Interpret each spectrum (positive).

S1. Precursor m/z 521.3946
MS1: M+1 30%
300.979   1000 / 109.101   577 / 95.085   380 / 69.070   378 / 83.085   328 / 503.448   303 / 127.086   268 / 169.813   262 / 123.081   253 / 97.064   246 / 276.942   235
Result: Small ions: 109.101 C8H13+, 95.085 C7H11+, 83.085 C6H11+, 69.070 C5H9+. No formula scored well. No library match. Retention time: 380 s. Energy setting: 32.

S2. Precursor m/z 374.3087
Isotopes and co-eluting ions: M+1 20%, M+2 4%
310.310   1000 C20H40NO+ / 374.307   302 precursor / 108.048   297 C3H10NOS+ / 90.037   59 C3H8NS+ / 356.298   53 C21H42NOS+ / 57.070   38 / 109.101   34
Result: Tentative composition C21H44NO2S+. Retention time: 407 s. Energy setting: 32.

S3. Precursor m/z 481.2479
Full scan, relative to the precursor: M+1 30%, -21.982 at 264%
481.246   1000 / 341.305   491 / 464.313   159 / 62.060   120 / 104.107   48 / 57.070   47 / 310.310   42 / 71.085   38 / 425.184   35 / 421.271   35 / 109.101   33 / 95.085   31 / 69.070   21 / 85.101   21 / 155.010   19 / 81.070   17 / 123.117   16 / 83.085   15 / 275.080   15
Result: Small ions: 109.101 C8H13+, 104.107 C5H14NO+, 95.085 C7H11+, 71.085 C5H11+, 62.060 C2H8NO+, 57.070 C4H9+. No formula scored well. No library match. Retention time: 389 s. Energy setting: 32.

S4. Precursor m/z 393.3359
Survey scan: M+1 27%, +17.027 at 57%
137.096   1000 C9H13O+ / 93.070   592 C7H9+ / 95.085   183 C7H11+ / 119.085   118 C9H11+ / 95.049   80 C6H7O+ / 109.101   80 C8H13+ / 91.054   42 C7H7+ / 67.054   37 / 55.054   32
Result: Likely formula C25H44O3 ([M+H]+, ion C25H45O3+). Retention time: 450 s. Energy setting: 32.

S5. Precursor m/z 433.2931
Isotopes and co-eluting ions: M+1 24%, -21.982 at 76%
433.290   1000 precursor / 177.052   224 C8H10NaO3+ / 109.101   38 C8H13+ / 216.140   33 / 71.085   29 C5H11+ / 69.070   29 C5H9+ / 375.206   27 / 135.080   27 C9H11O+ / 95.086   25 C7H11+ / 123.116   25 / 231.149   25 / 57.070   25 C4H9+ / 59.060   23 / 85.101   23 C6H13+ / 83.085   19 C6H11+ / 188.107   17 / 377.222   17 / 149.023   17 C8H5O3+ / 107.085   15 C8H11+ / 81.070   15 C6H9+ / 109.065   14 C7H9O+ / 95.049   12 C6H7O+ / 203.118   12 / 97.101   12 C7H13+ / 121.101   10 / 97.065   10 C6H9O+ / 55.054   10 C4H7+ / 153.091   9 C9H13O2+ / 151.148   9 C11H19+ / 113.060   9 C6H9O2+ / 67.054   9 C5H7+ / 93.070   9 / 137.132   9 / 123.080   9 / 149.132   8 / 119.085   8
Result: Tentative composition C24H42NaO5+. Another ion of the same compound would help confirm this. Retention time: 393 s. Energy setting: 32.

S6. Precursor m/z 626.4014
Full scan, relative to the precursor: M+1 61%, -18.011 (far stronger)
184.073   1000 C5H15NO4P+ / 626.404   433 precursor / 86.096   184 C5H12N+ / 124.999   93 C2H6O4P+ / 95.085   43 C7H11+ / 109.101   40 C8H13+ / 60.081   38 / 69.070   34 / 123.080   33 / 222.089   31
Result: Tentative composition C30H61NO10P+. Another ion of the same compound would help confirm this. Retention time: 378 s. Energy setting: 32.

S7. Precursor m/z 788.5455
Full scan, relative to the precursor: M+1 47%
184.073   1000 C5H15NO4P+ / 788.544   339 precursor / 86.096   227 C5H12N+ / 125.000   126 C2H6O4P+ / 60.081   47 C3H10N+
Result: Likely the lipid PS 36:2 (C42H78NO10P, [M+H]+). Retention time: 425 s. Energy setting: 32.

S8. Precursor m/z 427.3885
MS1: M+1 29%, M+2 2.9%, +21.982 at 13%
324.326   1000 C21H42NO+ / 427.388   145 precursor / 57.070   52 C4H9+ / 71.085   43 C5H11+ / 325.329   31
Result: Tentatively carboxymethyl-dimethyl-[3-(octadecanoylamino)propyl]azanium, CCCCCCCCCCCCCCCCCC(=O)NCCC[N+](C)(C)CC(=O)[O-] or a related isomer (C25H50N2O3, [M+H]+). Retention time: 373 s. Energy setting: 32.
Candidates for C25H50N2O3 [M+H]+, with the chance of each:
- carboxymethyl-dimethyl-[3-(octadecanoylamino)propyl]azanium, CCCCCCCCCCCCCCCCCC(=O)NCCC[N+](C)(C)CC(=O)[O-] 53%
- CC(C)CCCCCCCCCCCCCCC(=O)NCCC[N+](C)(C)CC(=O)[O-] 3%
- none of these 44%

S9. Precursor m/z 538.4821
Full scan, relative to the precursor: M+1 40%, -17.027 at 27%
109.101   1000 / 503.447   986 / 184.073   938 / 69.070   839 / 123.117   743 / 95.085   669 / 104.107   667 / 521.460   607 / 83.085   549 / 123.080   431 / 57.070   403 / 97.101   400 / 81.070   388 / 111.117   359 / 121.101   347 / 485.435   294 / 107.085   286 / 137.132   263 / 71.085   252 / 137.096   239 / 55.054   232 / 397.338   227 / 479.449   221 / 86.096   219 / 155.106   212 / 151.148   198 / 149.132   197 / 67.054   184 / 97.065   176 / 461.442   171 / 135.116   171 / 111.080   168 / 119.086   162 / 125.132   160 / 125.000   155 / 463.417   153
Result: Small ions: 151.148 C11H19+, 149.132 C11H17+, 137.132 C10H17+, 135.116 C10H15+, 125.132 C9H17+, 119.086 C9H11+, 111.117 C8H15+, 109.101 C8H13+, 107.085 C8H11+, 104.107 C5H14NO+, 97.101 C7H13+, 95.085 C7H11+, 86.096 C5H12N+, 83.085 C6H11+, 81.070 C6H9+, 71.085 C5H11+, 69.070 C5H9+, 67.054 C5H7+, 57.070 C4H9+, 55.054 C4H7+. Commonly read as 104.107 (choline), though other structures fit. No formula scored well. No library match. Retention time: 411 s. Energy setting: 32.

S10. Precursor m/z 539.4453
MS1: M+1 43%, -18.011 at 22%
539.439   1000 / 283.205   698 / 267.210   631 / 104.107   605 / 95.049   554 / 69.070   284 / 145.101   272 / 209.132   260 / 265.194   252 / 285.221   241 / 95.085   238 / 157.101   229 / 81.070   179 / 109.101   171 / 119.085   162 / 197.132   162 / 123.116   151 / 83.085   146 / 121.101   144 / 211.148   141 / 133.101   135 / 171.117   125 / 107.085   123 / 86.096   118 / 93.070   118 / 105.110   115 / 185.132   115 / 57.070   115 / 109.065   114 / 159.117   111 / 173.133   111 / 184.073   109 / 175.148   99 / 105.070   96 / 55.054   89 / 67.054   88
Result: Small ions: 173.133 C13H17+, 171.117 C13H15+, 159.117 C12H15+, 157.101 C12H13+, 145.101 C11H13+, 133.101 C10H13+, 119.085 C9H11+, 109.101 C8H13+, 107.085 C8H11+, 105.070 C8H9+, 104.107 C5H14NO+, 95.085 C7H11+, 93.070 C7H9+, 86.096 C5H12N+, 83.085 C6H11+, 81.070 C6H9+, 69.070 C5H9+, 67.054 C5H7+, 57.070 C4H9+, 55.054 C4H7+. Commonly read as 104.107 (choline), though other structures fit. Ranked ion formulas (unconfirmed): C31H59N2O5+ 0.14. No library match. Retention time: 445 s. Energy setting: 32.

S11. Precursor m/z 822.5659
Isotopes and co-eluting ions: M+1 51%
184.073   1000 C5H15NO4P+ / 86.096   243 C5H12N+ / 804.555   215 C46H79NO8P+ / 125.000   145 C2H6O4P+ / 822.565   124 precursor / 60.081   49 C3H10N+ / 805.558   42
Result: Likely formula C46H80NO9P ([M+H]+, ion C46H81NO9P+). Retention time: 460 s. Energy setting: 32.

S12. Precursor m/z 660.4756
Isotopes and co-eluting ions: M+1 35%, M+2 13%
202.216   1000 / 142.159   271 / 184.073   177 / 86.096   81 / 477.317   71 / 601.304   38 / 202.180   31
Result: Small ions: 142.159 C9H20N+, 86.096 C5H12N+. No formula scored well. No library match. Retention time: 388 s. Energy setting: 32.

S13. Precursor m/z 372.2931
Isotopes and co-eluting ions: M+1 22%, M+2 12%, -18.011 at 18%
308.294   1000 C20H38NO+ / 108.048   344 C3H10NOS+ / 372.293   337 precursor / 90.037   71 C3H8NS+ / 354.282   60 C21H40NOS+ / 109.101   45 C8H13+ / 69.070   42 C5H9+ / 95.085   36 / 295.227   36 / 83.086   32 / 98.060   31
Result: Tentative composition C21H42NO2S+. The call may need more than this one scan. Retention time: 363 s. Energy setting: 32.
Candidates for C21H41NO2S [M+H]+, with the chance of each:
- CCCCCCCCCCCCCCCCCC1NC(C(=O)O)CS1 (in silico) 12%
- none of these 88%

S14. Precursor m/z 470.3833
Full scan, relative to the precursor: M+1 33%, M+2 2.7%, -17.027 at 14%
95.049   1000 C6H7O+ / 109.065   705 C7H9O+ / 151.075   473 C9H11O2+ / 81.070   323 C6H9+ / 135.080   219 C9H11O+ / 95.085   104 C7H11+ / 57.070   103 C4H9+ / 113.022   94 / 111.026   88 / 71.085   88 C5H11+ / 123.080   80 / 67.054   74 C5H7+ / 109.101   71 C8H13+ / 79.054   68 C6H7+ / 169.085   66 C9H13O3+ / 171.063   65 / 300.981   59 / 69.070   48 C5H9+ / 85.101   48 C6H13+ / 165.091   47 C10H13O2+ / 112.029   46 / 83.085   43 C6H11+ / 97.101   43 C7H13+ / 93.070   42 C7H9+ / 453.357   40 / 91.054   39 / 107.085   37 / 123.116   36 / 83.049   32 / 353.304   32 / 170.070   32 / 169.068   31 / 99.044   31
Result: Tentative composition C27H52NO5+. Retention time: 452 s. Energy setting: 32.

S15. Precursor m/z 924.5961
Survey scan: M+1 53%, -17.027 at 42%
707.522   1000 / 890.589   668 / 924.593   643 precursor / 723.518   306 / 86.096   299 C5H12N+ / 847.511   148 C47H76O11P+ / 831.515   148 C47H76O10P+ / 184.073   137 C5H15NO4P+ / 906.584   118 C50H85NO11P+ / 146.982   93 / 653.440   92 / 708.529   71 / 891.589   46 / 71.072   40 / 836.508   34 / 95.085   30
Result: Tentative composition C50H87NO12P+. Retention time: 422 s. Energy setting: 32.

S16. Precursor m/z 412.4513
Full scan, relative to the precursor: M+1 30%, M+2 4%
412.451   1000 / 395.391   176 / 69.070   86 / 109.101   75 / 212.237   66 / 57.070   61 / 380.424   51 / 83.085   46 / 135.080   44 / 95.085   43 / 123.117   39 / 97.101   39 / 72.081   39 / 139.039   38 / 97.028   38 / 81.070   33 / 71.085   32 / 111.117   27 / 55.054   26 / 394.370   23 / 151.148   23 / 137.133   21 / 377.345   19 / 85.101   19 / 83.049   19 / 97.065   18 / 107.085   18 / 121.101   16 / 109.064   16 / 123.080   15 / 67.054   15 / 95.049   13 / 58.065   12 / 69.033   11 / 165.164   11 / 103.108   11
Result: Losses from the precursor: CH4O to 380.424. Small ions: 165.164 C12H21+, 151.148 C11H19+, 137.133 C10H17+, 111.117 C8H15+, 109.101 C8H13+, 107.085 C8H11+, 97.101 C7H13+, 95.085 C7H11+, 85.101 C6H13+, 83.085 C6H11+, 81.070 C6H9+, 72.081 C4H10N+, 71.085 C5H11+, 69.070 C5H9+, 67.054 C5H7+, 58.065 C3H8N+, 57.070 C4H9+, 55.054 C4H7+. No formula scored well. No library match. Retention time: 402 s. Energy setting: 32.

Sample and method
Source: Mus musculus
MS platform: Thermo Q Exactive HF hybrid Orbitrap
Medium: standard chow diet
Material: liver
Project: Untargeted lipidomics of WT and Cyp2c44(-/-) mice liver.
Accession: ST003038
